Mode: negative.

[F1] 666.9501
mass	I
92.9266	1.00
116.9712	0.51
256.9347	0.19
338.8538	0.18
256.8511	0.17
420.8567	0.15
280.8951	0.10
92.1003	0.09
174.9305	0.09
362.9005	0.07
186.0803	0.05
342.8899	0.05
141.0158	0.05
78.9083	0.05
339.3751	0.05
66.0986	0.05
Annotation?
Reads as inorganic or metal-containing ion. tR 0.3 min. Energy setting: 32.5.

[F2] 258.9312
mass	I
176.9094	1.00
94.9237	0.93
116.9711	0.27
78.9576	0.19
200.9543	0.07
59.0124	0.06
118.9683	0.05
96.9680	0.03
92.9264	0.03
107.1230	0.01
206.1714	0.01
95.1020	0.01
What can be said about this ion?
Reads as inorganic or metal-containing ion. The spectrum may be mixed. tR 0.3 min. Energy setting: 32.5.

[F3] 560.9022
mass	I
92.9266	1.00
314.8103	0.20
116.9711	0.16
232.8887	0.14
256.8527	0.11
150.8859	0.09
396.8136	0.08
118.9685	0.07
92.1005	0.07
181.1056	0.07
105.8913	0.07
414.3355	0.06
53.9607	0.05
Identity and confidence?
Reads as inorganic or metal-containing ion. tR 0.3 min. Energy setting: 32.5.

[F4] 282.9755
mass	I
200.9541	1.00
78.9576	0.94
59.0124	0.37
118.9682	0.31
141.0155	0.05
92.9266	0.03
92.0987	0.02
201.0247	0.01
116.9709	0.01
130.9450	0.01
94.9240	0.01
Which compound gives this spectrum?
Reads as inorganic or metal-containing ion. The spectrum may be mixed. tR 0.3 min. Energy setting: 32.5.

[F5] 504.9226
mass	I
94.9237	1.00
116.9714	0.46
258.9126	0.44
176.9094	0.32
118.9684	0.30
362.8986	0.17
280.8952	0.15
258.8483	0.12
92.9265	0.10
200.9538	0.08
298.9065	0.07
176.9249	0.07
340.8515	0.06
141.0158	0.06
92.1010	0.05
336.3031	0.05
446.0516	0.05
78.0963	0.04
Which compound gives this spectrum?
Reads as inorganic or metal-containing ion. The spectrum may be mixed. tR 0.3 min. Energy setting: 32.5.

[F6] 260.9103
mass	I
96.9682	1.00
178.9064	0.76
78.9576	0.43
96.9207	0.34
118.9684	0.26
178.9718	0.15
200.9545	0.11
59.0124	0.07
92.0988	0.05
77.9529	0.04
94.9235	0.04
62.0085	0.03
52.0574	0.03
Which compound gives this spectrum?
Reads as inorganic or metal-containing ion. The spectrum may be mixed. tR 0.3 min. Energy setting: 32.5.

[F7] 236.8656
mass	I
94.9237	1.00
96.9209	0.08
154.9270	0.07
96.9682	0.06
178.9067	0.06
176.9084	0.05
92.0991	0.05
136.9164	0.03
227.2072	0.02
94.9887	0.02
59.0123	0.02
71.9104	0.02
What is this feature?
Reads as inorganic or metal-containing ion. tR 0.3 min. Energy setting: 32.5.

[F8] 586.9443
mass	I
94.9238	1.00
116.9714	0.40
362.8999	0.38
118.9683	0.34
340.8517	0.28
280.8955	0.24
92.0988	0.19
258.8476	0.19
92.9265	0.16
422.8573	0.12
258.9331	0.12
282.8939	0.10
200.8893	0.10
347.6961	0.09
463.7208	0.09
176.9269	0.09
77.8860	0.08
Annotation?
Reads as inorganic or metal-containing ion. tR 0.3 min. Energy setting: 32.5.

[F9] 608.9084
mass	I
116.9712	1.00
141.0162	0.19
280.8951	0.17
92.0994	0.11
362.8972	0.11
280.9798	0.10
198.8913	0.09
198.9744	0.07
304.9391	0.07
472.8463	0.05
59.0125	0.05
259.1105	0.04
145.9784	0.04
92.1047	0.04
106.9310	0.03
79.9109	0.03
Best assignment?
Reads as inorganic or metal-containing ion. The spectrum may be mixed. tR 0.4 min. Energy setting: 32.5.

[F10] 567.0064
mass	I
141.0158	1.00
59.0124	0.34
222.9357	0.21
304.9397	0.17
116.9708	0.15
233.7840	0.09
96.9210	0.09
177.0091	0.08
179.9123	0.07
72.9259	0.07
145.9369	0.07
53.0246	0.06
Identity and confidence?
Probably not a sample metabolite as such: salt cluster ion, C12H21O16PNa5-. tR 0.4 min. Energy setting: 32.5.

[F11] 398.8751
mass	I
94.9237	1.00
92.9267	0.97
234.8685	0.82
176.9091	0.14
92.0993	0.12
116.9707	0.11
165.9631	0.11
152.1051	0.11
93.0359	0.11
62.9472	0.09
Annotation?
Reads as inorganic or metal-containing ion. tR 0.4 min. Energy setting: 32.5.

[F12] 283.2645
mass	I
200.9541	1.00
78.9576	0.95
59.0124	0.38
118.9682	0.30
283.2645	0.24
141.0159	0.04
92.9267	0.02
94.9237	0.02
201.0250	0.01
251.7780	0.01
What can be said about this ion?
C18H35O2-; most likely C18H36O2 as [M-H]-. No structure assigned. Much of the strong signal is not assigned to this ion. The spectrum may be mixed. tR 0.4 min. Energy setting: 32.5.

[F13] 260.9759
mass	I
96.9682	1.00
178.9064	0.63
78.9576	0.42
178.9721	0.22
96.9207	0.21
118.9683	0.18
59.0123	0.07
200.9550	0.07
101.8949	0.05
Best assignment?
Reads as inorganic or metal-containing ion. The spectrum may be mixed. tR 0.4 min. Energy setting: 32.5.

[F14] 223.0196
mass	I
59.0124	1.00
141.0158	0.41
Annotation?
Probably not a sample metabolite as such: salt cluster ion, C6H9O6Na2-. tR 0.4 min. Energy setting: 32.5.

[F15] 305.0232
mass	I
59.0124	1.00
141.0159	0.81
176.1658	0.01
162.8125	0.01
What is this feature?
Probably not a sample metabolite as such: salt cluster ion, C8H12O8Na3-. A better scan would help confirm this. tR 0.4 min. Energy setting: 32.5.

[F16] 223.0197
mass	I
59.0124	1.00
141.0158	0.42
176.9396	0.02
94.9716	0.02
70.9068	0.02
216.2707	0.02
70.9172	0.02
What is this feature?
Probably not a sample metabolite as such: salt cluster ion, C6H9O6Na2-. tR 0.5 min. Energy setting: 32.5.

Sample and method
Organism: Homo sapiens
Acquired on: Thermo Q Exactive Orbitrap
Material: melanoma cells
Extract: methanol
Method: negative ion mode, C18 reversed phase
Strain: A375
This injection: chromatography: Reversed phase; Phenomenex Kinetex C18 (30 x 2.1mm,1.7 um)
Dataset: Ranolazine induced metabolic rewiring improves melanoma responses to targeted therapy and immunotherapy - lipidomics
